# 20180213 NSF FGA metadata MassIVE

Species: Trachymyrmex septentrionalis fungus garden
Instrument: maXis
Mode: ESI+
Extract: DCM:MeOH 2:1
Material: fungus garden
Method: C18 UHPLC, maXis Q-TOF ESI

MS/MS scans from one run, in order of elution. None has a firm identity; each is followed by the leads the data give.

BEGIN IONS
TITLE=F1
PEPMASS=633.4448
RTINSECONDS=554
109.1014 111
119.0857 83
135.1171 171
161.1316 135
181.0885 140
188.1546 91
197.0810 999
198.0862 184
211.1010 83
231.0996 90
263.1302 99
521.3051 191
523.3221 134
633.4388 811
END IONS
By mass alone: 135.1171 C10H15+, 119.0857 C9H11+, 109.1014 C8H13+. No formula scored well. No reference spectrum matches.

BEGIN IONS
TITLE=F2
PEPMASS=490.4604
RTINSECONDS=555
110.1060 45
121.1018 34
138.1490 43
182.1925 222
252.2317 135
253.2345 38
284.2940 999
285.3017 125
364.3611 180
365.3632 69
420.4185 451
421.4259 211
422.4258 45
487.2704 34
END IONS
Formula candidates: C32H60NO2+ (score 0.68, explains 58%). If C32H60NO2+: assigned ions: 420.4185 C28H54NO+, 284.2940 C18H38NO+, 252.2317 C16H30NO+. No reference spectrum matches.

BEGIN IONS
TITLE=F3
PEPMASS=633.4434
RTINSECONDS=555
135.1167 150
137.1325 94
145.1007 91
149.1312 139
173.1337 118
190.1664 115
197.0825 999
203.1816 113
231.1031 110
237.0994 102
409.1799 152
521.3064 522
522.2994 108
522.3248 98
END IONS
By mass alone: 145.1007 C11H13+, 137.1325 C10H17+, 135.1167 C10H15+. No formula scored well. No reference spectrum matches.

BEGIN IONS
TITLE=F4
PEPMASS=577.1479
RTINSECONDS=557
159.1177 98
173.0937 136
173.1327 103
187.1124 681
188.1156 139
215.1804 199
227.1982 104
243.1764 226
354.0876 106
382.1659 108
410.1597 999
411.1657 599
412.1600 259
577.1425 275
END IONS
By mass alone: 173.1327 C13H17+, 159.1177 C12H15+. No formula scored well. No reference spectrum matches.

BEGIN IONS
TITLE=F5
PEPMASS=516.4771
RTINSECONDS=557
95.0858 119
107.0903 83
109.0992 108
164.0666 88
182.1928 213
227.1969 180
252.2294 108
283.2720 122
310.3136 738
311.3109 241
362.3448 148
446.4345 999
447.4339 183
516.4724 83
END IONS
By mass alone: 95.0858 C7H11+. No formula scored well. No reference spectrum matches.

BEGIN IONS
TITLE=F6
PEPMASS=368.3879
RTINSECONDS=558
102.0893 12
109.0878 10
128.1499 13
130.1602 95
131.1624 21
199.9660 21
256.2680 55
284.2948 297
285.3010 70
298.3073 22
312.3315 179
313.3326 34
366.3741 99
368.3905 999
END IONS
Ion formula probably C24H50NO+. A better scan would help confirm this.

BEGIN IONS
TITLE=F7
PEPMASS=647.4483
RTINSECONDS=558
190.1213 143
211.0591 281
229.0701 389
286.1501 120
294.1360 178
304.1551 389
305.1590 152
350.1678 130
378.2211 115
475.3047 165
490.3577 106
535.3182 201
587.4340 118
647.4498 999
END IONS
C36H64NaO8+; most likely C36H64O8 as [M+Na]+. No structure assigned. A better scan would help confirm this. (p = 0.78).
Fragment ions: 211.0591 = C10H11O5+; 229.0701 = C10H13O6+; 475.3047 = C26H44NaO6+; 587.4340 = C36H59O6+ (loss of H5NaO2); 647.4498 = C36H64NaO8+ precursor

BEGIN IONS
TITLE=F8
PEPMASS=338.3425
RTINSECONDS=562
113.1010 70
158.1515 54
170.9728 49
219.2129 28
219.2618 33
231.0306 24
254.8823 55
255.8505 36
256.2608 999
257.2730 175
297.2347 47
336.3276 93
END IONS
[M+H]+ of C22H43NO; probably N-cyclohexylhexadecanamide, CCCCCCCCCCCCCCCC(=O)NC1CCCCC1 or a near isomer. A better scan would help confirm this. (p = 0.70).
Ranked candidates for C22H43NO [M+H]+: 0.70 N-cyclohexylhexadecanamide, CCCCCCCCCCCCCCCC(=O)NC1CCCCC1; 0.30 other
Fragment ions: 256.2608 = C16H34NO+ (loss of C6H10)

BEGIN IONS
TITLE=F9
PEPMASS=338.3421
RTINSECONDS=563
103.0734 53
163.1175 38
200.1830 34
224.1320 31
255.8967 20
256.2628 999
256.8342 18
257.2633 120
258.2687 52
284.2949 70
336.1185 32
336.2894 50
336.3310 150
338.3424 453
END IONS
Tentatively N-cyclohexylhexadecanamide, CCCCCCCCCCCCCCCC(=O)NC1CCCCC1 or a related isomer (C22H43NO, [M+H]+). A better scan would help confirm this. (p = 0.67).
Ranked candidates for C22H43NO [M+H]+: 0.67 N-cyclohexylhexadecanamide, CCCCCCCCCCCCCCCC(=O)NC1CCCCC1; 0.33 other
Fragment ions: 256.2628 = C16H34NO+ (loss of C6H10); 284.2949 = C18H38NO+ (loss of C4H6); 338.3424 = C22H44NO+ precursor

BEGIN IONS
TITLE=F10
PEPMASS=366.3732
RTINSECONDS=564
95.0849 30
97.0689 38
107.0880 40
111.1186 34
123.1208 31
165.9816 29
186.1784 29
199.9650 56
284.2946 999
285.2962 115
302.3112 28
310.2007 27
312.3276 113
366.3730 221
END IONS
[M+H]+ of C24H47NO; probably N-cyclohexyloctadecanamide, CCCCCCCCCCCCCCCCCC(=O)NC1CCCCC1 or a near isomer. A better scan would help confirm this. (p = 0.73).
Ranked candidates for C24H47NO [M+H]+: 0.73 N-cyclohexyloctadecanamide, CCCCCCCCCCCCCCCCCC(=O)NC1CCCCC1; 0.27 other
Fragment ions: 284.2946 = C18H38NO+ (loss of C6H10); 312.3276 = C20H42NO+ (loss of C4H6); 366.3730 = C24H48NO+ precursor

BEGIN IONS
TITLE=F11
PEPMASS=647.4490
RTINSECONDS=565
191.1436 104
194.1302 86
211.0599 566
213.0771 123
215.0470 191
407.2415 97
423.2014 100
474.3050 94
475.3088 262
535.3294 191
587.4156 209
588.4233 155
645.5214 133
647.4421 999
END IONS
Ion formula probably C36H64NaO8+. A better scan would help confirm this.

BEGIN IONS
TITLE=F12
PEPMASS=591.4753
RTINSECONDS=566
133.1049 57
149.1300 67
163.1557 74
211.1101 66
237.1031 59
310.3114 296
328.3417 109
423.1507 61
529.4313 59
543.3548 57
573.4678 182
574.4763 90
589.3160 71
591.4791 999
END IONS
Precursor loses H2O to 573.4678. By mass alone: 163.1557 C6H19N4O+. No formula scored well. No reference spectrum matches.

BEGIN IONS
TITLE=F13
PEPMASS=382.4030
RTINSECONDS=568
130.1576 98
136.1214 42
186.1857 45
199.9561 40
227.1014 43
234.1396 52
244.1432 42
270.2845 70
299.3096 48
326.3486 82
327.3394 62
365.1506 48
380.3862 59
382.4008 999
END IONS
The ion is C25H52NO+. A better scan would help confirm this.

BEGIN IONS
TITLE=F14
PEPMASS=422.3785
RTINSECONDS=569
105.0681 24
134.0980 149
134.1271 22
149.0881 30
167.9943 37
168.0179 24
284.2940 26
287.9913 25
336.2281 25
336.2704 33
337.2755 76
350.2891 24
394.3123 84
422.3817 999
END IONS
No formula scored well. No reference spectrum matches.

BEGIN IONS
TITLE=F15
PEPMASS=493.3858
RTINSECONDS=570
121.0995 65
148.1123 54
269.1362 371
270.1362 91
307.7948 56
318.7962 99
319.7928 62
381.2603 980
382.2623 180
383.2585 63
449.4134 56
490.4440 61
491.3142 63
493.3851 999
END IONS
C28H54NaO5+; most likely C28H54O5 as [M+Na]+. No structure assigned. A better scan would help confirm this. (p = 0.78).
Ranked candidates for C28H54O5 [M+Na]+: 0.17 2-ethylhexyl 6-[6-(2-ethylhexoxy)-6-oxohexoxy]hexanoate, CCCCC(CC)COC(=O)CCCCCOCCCCCC(=O)OCC(CC)CCCC; 0.83 other
Fragment ions: 381.2603 = C20H38NaO5+; 493.3851 = C28H54NaO5+ precursor

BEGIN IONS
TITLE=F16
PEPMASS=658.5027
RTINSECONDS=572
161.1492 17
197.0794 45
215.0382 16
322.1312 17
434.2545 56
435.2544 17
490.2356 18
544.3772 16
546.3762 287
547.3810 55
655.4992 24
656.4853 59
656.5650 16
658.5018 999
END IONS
Formula candidates: C40H68NO6+ (score 0.50, explains 62%). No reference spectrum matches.

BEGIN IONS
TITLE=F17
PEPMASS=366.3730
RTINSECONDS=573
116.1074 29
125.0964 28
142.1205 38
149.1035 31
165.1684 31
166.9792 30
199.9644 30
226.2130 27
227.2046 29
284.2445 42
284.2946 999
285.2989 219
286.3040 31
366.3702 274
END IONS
Tentatively N-cyclohexyloctadecanamide, CCCCCCCCCCCCCCCCCC(=O)NC1CCCCC1 or a related isomer (C24H47NO, [M+H]+). A better scan would help confirm this. (p = 0.51).
Ranked candidates for C24H47NO [M+H]+: 0.51 N-cyclohexyloctadecanamide, CCCCCCCCCCCCCCCCCC(=O)NC1CCCCC1; 0.49 other
Fragment ions: 284.2946 = C18H38NO+ (loss of C6H10); 366.3702 = C24H48NO+ precursor

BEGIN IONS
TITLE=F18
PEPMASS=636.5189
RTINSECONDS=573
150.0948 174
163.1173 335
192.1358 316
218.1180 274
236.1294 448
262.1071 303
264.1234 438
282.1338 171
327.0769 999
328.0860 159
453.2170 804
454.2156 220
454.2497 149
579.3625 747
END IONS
Ion formula probably C38H70NO6+.

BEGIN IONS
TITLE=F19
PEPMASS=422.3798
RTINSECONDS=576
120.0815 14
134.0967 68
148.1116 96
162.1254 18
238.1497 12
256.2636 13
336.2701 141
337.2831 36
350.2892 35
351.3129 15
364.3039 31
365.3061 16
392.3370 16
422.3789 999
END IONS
Ion formula probably C30H48N+. A better scan would help confirm this. (p = 0.82).
Fragment ions: 120.0815 = C8H10N+; 134.0967 = C9H12N+; 148.1116 = C10H14N+; 336.2701 = C24H34N+ (loss of C6H14); 422.3789 = C30H48N+ precursor

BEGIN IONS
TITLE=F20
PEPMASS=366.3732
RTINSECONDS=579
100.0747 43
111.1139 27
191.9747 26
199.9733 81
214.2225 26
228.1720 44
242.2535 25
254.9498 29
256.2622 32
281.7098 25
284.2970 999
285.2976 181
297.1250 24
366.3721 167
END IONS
The ion is C24H48NO+. A better scan would help confirm this.

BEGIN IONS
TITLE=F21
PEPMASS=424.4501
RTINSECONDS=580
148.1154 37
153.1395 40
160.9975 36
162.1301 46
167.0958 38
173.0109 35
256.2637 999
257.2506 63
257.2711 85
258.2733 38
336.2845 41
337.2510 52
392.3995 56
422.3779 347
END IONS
C28H58NO+; most likely C28H57NO as [M+H]+. No structure assigned. (p = 0.84).
Ranked candidates for C28H57NO [M+H]+: 0.20 N-dodecylhexadecanamide, CCCCCCCCCCCCCCCC(=O)NCCCCCCCCCCCC; 0.80 other
Fragment ions: 256.2637 = C16H34NO+

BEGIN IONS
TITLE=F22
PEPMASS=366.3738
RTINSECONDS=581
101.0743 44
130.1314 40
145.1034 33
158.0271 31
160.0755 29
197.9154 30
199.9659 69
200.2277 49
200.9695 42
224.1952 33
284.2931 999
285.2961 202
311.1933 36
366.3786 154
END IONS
[M+H]+ of C24H47NO; probably N-cyclohexyloctadecanamide, CCCCCCCCCCCCCCCCCC(=O)NC1CCCCC1 or a near isomer. A better scan would help confirm this. (p = 0.73).
Ranked candidates for C24H47NO [M+H]+: 0.73 N-cyclohexyloctadecanamide, CCCCCCCCCCCCCCCCCC(=O)NC1CCCCC1; 0.27 other
Fragment ions: 284.2931 = C18H38NO+ (loss of C6H10)

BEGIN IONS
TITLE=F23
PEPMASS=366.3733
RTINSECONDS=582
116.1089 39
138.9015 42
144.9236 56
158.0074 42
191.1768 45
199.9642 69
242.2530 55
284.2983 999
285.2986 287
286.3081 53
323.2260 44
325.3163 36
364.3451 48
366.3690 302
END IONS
Ion formula probably C24H48NO+. A better scan would help confirm this. Some main peaks are unassigned, so the spectrum may be mixed.

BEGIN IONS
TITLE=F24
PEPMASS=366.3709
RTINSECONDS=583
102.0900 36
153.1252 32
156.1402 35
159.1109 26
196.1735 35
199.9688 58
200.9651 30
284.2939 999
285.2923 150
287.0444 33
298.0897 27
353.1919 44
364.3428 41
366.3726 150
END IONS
Ion formula probably C24H48NO+. A better scan would help confirm this. (p = 0.80).
Fragment ions: 284.2939 = C18H38NO+ (loss of C6H10); 366.3726 = C24H48NO+ precursor

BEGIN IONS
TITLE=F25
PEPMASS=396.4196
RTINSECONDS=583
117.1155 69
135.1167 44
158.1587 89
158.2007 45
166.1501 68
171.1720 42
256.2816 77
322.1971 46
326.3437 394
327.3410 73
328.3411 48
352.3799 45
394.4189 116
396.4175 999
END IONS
[M+H]+ of C26H53NO; probably amylamine-C21:0, CCCCCCCCCCCCCCCCCCCCC(=O)NCCCCC or a near isomer.

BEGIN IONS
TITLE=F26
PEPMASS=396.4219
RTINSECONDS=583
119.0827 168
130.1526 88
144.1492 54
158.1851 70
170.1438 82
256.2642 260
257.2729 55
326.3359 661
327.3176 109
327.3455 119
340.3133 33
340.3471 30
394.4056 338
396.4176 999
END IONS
Ion formula probably C26H54NO+. A better scan would help confirm this.

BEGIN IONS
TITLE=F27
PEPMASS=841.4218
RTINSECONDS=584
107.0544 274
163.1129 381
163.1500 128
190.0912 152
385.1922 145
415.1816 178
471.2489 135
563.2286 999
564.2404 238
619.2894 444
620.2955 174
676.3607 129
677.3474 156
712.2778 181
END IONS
Tentatively CC(C)(C)c1cc(CCC(=O)OCC(COC(=O)CCc2ccc(O)cc2)(COC(=O)CCc2ccc(O)cc2)COC(=O)CCc2ccc(O)cc2)cc(C(C)(C)C)c1O (C49H60O12, [M+H]+). A better scan would help confirm this. (p = 0.55).
Ranked candidates for C49H60O12 [M+H]+: 0.55 CC(C)(C)c1cc(CCC(=O)OCC(COC(=O)CCc2ccc(O)cc2)(COC(=O)CCc2ccc(O)cc2)COC(=O)CCc2ccc(O)cc2)cc(C(C)(C)C)c1O; 0.45 other
Fragment ions: 385.1922 = C30H25+; 415.1816 = C16H31O12+; 471.2489 = C31H35O4+; 563.2286 = C32H35O9+; 619.2894 = C36H43O9+

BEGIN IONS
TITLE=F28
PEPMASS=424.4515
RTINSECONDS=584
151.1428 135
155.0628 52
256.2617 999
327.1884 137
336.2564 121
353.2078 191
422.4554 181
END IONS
Ion formula probably C28H58NO+. (p = 0.74).
Ranked candidates for C28H57NO [M+H]+: 0.42 N-dodecylhexadecanamide, CCCCCCCCCCCCCCCC(=O)NCCCCCCCCCCCC; 0.58 other
Fragment ions: 256.2617 = C16H34NO+

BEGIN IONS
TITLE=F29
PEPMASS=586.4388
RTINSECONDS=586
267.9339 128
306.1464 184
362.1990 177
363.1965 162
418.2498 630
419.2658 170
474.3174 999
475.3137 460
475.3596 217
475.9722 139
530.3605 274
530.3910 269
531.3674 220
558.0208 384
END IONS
Ion formula probably C36H61NO3P+. A better scan would help confirm this.
